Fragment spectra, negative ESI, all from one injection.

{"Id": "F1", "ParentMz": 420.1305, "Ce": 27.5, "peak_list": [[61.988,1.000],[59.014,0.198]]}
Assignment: Best ion formula, uncertain: C20H22NO9-.
Peak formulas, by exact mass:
m/z 59.014 C2H3O2-

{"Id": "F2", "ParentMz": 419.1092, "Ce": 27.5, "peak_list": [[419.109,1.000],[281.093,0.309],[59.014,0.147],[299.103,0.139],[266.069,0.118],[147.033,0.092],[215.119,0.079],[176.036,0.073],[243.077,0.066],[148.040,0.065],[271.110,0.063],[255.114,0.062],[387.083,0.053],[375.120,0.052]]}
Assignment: C19H19N2O9-; most likely C19H20N2O9 as [M-H]-. No structure assigned.
Peak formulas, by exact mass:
m/z 419.109 C19H19N2O9- precursor
m/z 387.083 C18H15N2O8- (CH4O lost)
m/z 375.120 C18H19N2O7- (CO2 lost)
m/z 299.103 C16H15N2O4-
m/z 281.093 C16H13N2O3-
m/z 271.110 C15H15N2O3-
m/z 255.114 C15H15N2O2-
m/z 215.119 C13H15N2O-
m/z 176.036 C9H6NO3-
m/z 148.040 C8H6NO2-
m/z 147.033 C8H5NO2-•
m/z 59.014 C2H3O2-

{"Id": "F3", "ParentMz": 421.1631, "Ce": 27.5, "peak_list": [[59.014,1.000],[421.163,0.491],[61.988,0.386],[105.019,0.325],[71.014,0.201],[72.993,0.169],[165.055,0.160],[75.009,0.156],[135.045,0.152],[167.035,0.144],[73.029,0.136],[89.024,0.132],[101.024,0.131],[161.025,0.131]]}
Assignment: Small ions: 105.019 C3H5O4-, 101.024 C4H5O3-, 89.024 C3H5O3-, 75.009 C2H3O3-, 73.029 C3H5O2-, 72.993 C2HO3-, 71.014 C3H3O2-, 59.014 C2H3O2-.

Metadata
Species named by the depositors: Forsythia viridissima
Instrument: Q Exactive
Data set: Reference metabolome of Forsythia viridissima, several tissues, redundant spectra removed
